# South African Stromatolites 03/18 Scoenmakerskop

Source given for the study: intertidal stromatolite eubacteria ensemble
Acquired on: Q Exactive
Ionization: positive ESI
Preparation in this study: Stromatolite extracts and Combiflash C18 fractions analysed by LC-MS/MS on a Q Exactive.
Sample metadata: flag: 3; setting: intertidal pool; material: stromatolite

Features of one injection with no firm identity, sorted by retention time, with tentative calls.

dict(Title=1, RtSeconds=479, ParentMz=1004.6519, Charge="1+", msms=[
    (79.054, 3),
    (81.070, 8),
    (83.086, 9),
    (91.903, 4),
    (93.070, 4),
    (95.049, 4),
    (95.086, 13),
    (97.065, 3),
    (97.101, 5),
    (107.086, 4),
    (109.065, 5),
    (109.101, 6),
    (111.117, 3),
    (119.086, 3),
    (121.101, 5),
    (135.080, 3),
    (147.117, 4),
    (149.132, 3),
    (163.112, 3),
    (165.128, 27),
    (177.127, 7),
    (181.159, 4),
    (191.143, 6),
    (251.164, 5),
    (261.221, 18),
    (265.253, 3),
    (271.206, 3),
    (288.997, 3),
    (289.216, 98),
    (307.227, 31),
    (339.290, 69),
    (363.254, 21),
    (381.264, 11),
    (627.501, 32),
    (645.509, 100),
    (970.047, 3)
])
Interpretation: Fragments with one fitting formula: 165.128 C11H17O+, 121.101 C9H13+, 109.101 C8H13+, 97.101 C7H13+, 95.086 C7H11+, 83.086 C6H11+, 81.070 C6H9+. No confident formula. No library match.

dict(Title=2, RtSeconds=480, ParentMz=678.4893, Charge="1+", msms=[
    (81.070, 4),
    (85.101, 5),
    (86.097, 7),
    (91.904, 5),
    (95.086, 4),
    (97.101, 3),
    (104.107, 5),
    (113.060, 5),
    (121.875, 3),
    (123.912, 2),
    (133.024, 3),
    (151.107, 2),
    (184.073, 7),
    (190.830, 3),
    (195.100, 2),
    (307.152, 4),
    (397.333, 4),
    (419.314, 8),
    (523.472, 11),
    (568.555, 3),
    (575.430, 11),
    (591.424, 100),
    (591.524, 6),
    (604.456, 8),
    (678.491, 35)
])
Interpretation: Fragments with one fitting formula: 104.107 C5H14NO+, 86.097 C5H12N+, 85.101 C6H13+. No confident formula. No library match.

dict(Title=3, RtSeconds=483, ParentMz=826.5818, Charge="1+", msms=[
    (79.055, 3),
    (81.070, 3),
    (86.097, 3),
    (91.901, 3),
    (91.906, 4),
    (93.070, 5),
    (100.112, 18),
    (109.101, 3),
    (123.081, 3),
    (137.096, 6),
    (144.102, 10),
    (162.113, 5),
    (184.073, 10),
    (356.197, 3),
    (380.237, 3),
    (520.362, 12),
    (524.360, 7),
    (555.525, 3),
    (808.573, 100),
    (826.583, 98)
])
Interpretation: Precursor loses H2O to 808.573. Fragments with one fitting formula: 144.102 C7H14NO2+, 137.096 C9H13O+, 100.112 C6H14N+. No confident formula. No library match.
